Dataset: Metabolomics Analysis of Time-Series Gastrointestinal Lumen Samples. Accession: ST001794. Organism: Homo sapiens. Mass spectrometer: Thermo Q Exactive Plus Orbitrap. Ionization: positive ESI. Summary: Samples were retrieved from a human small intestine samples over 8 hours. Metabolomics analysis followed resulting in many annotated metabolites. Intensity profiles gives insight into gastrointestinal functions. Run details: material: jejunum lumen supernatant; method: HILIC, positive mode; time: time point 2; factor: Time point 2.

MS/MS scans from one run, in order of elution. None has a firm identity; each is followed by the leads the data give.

{"title": "S1", "pepmass": 167.1546, "rtSeconds": 742, "collisionEnergy": 30, "peaks": [[167.1547,100,"precursor"],[84.9599,10],[125.1079,10,"C7H13N2+"],[102.9706,2],[139.1228,2,"C8H15N2+"],[122.0967,2,"C8H12N+"],[120.9813,1],[124.1126,1,"C8H14N+"]]}
Result: Ion formula C10H19N2+; adduct and structure open. (p = 0.99)

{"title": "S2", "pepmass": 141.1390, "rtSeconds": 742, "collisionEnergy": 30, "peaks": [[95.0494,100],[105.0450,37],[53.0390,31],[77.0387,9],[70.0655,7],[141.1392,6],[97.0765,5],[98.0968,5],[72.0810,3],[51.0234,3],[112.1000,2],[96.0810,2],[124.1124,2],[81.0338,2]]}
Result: Ion C8H17N2+, likely [M+H]+ of C8H16N2; structure open. Some main peaks are unassigned, so the spectrum may be mixed. The spectrum may be mixed.

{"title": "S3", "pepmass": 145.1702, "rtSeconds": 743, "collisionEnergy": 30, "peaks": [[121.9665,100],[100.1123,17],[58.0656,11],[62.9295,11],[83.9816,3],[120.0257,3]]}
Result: Tentative composition C8H21N2+. Some main peaks are unassigned, so the spectrum may be mixed. The spectrum may be mixed.

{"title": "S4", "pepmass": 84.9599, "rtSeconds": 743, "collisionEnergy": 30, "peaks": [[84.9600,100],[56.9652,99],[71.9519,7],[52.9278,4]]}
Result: Likely inorganic or metal-containing ion. This scan alone may not settle the call. (p = 0.78)

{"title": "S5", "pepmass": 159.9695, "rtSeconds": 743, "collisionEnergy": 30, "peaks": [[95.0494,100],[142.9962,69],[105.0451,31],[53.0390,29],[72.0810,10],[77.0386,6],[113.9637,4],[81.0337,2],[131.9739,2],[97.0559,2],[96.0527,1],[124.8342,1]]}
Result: Unassigned.

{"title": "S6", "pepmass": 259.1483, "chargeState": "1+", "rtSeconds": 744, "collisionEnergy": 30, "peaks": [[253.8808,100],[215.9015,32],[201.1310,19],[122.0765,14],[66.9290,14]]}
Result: Likely inorganic or metal-containing ion. This scan alone may not settle the call. (p = 0.78)

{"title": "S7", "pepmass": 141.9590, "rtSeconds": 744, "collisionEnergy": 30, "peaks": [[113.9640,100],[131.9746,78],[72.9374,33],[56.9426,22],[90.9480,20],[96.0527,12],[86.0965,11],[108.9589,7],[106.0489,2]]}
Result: Likely inorganic or metal-containing ion. (p = 0.80)

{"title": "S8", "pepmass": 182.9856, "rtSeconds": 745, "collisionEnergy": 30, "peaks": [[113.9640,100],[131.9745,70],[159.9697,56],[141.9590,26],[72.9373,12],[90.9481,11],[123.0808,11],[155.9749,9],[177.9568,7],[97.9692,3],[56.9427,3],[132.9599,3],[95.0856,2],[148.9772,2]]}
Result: Likely inorganic or metal-containing ion. (p = 0.80)

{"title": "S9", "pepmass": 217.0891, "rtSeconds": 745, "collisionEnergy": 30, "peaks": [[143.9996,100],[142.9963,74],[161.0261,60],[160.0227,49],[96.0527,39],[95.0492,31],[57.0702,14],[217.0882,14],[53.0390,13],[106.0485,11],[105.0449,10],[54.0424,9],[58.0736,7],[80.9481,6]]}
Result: Probably not a sample metabolite as such: magnesium adduct ion, MgC4H16N3O4Na+. (p = 0.55)

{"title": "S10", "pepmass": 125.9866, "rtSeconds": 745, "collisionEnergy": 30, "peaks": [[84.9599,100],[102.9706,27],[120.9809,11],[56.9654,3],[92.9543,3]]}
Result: Probably not a sample metabolite as such: calcium adduct ion, CaC3H4NO2+. (p = 0.65)

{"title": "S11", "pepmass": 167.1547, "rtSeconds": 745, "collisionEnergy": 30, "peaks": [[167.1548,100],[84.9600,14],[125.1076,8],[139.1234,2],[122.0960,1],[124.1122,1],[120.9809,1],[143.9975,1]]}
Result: Ion formula C10H19N2+; adduct and structure open.

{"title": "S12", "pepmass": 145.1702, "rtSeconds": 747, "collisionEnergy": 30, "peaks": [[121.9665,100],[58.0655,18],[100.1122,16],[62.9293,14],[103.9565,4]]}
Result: Tentative composition C8H21N2+. Some main peaks are unassigned, so the spectrum may be mixed. The spectrum may be mixed.

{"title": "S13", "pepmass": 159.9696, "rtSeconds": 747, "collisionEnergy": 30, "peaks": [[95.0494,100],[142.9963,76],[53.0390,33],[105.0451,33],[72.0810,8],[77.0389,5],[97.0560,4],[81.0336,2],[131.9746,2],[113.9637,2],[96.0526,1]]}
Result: Not annotated.

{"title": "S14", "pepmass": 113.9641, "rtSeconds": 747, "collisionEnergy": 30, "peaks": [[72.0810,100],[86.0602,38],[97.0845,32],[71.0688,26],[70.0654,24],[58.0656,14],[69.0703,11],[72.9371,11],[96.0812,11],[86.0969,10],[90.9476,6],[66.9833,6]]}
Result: No confident match or formula. The spectrum may be mixed.

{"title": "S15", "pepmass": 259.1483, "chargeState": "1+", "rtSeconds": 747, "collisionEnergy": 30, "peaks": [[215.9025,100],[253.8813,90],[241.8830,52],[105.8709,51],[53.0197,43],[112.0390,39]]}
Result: Likely inorganic or metal-containing ion. This scan alone may not settle the call. (p = 0.78)

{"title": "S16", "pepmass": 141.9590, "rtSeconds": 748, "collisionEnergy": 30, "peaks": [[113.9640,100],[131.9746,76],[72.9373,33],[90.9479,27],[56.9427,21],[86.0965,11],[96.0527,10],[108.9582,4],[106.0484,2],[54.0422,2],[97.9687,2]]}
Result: Likely inorganic or metal-containing ion. (p = 0.80)

{"title": "S17", "pepmass": 134.1180, "rtSeconds": 748, "collisionEnergy": 30, "peaks": [[72.0811,100,"C4H10N+"],[92.9005,13],[106.0587,8],[71.0524,8]]}
Result: Ion C6H16NO2+, likely [M+H]+ of C6H15NO2; structure open. (p = 0.88).
Possible structures for C6H15NO2 [M+H]+ (probability): 2-(2-(Dimethylamino)ethoxy)ethanol, CN(C)CCOCCO 8% | 2-(3-amino-2-methylpropoxy)ethanol, CC(CN)COCCO 3% | other 89%

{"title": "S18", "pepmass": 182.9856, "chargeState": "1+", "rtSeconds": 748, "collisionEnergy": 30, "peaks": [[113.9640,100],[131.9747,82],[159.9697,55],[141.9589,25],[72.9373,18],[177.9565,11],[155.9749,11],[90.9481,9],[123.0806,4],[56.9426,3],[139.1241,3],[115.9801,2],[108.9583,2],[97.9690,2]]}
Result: Likely inorganic or metal-containing ion. (p = 0.80)

{"title": "S19", "pepmass": 167.1548, "rtSeconds": 748, "collisionEnergy": 30, "peaks": [[167.1548,100,"precursor"],[84.9599,10],[125.1077,9,"C7H13N2+"],[139.1231,1,"C8H15N2+"],[102.9702,1],[122.0970,1,"C8H12N+"],[124.1117,1,"C8H14N+"],[113.8562,1],[70.9163,1]]}
Result: Ion formula C10H19N2+; adduct and structure open. (p = 0.99)

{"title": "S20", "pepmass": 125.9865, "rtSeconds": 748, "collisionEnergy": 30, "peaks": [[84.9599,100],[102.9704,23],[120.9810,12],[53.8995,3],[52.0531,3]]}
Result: Probably not a sample metabolite as such: calcium adduct ion, CaC3H4NO2+. (p = 0.65)

{"title": "S21", "pepmass": 122.0967, "chargeState": "1+", "rtSeconds": 749, "collisionEnergy": 30, "peaks": [[122.0968,100,"precursor"],[79.0544,2,"C6H7+"],[81.0702,1,"C6H9+"]]}
Result: Ion formula C8H12N+; adduct and structure open. This scan alone may not settle the call. (p = 0.97)

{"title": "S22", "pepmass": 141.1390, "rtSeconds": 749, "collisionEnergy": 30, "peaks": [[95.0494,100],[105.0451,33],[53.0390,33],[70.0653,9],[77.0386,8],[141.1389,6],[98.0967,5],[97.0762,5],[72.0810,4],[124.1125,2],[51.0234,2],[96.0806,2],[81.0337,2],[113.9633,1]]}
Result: Ion C8H17N2+, likely [M+H]+ of C8H16N2; structure open. Some main peaks are unassigned, so the spectrum may be mixed. The spectrum may be mixed.

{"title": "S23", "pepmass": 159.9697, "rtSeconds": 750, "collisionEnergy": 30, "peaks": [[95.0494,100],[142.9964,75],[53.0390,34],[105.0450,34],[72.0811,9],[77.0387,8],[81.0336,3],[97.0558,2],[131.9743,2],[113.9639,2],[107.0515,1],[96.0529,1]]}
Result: Unknown. The spectrum may be mixed.

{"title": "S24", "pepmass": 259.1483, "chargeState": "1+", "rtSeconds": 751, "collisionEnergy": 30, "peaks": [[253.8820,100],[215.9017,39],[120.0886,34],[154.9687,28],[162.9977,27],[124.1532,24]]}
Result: Likely inorganic or metal-containing ion. This scan alone may not settle the call. (p = 0.78)

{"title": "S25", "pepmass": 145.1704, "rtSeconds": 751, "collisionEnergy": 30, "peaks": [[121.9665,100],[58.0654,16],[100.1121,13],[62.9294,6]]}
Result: Tentative composition C8H21N2+. Some main peaks are unassigned, so the spectrum may be mixed. The spectrum may be mixed.

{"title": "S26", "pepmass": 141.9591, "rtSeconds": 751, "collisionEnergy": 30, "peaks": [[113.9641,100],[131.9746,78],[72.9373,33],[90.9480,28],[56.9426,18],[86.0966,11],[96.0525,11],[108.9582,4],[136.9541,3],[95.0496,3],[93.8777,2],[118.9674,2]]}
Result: Likely inorganic or metal-containing ion. (p = 0.80)

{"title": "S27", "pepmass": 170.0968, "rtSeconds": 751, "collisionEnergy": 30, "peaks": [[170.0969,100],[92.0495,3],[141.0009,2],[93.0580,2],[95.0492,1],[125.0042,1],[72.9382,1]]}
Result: Ion formula C12H12N+; adduct and structure open.

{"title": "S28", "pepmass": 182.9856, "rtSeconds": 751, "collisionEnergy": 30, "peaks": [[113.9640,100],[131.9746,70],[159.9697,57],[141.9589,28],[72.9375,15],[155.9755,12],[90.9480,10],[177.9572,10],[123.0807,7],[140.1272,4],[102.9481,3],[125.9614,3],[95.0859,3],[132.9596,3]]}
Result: Likely inorganic or metal-containing ion. (p = 0.80)

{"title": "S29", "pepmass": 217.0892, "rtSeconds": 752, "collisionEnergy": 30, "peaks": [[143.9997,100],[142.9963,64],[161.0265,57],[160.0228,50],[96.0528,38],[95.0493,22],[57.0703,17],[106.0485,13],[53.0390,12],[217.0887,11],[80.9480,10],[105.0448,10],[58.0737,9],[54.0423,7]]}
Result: Losses from the precursor: C4H8 to 161.0265. Fragments with one fitting formula: 95.0493 C6H7O+, 57.0703 C4H9+, 53.0390 C4H5+.
